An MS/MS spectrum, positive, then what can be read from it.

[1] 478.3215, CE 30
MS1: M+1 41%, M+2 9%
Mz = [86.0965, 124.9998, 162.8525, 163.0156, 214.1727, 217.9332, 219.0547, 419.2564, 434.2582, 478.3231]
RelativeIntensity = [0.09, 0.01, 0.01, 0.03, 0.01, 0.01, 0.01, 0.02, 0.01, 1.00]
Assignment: Tentatively CCN=C1C=CC(=C(c2ccc(N(CC)CC)cc2)c2ccc(N(CC)CC)cc2)c2ccccc21 (C33H39N3, [M+H]+). This scan alone may not settle the call. RT = 82 s.
Structure candidates for C33H39N3 [M+H]+, most likely first: 0.60 CCN=C1C=CC(=C(c2ccc(N(CC)CC)cc2)c2ccc(N(CC)CC)cc2)c2ccccc21 | 0.40 other
Peaks: 478.3231 C33H40N3+ precursor | 434.2582 C30H32N3+ loss of C3H8 | 86.0965 C5H12N+

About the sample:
Sample origin: Homo sapiens
Mass spectrometer: Thermo Q Exactive HF hybrid Orbitrap
Method: reversed phase C18, positive mode
Material: iPSC-derived cardiomyocytes
Mass range: lowmz
Treatment: fatty acid supplementation
Genotype: HADHA mutant
Time: 12 days
Project: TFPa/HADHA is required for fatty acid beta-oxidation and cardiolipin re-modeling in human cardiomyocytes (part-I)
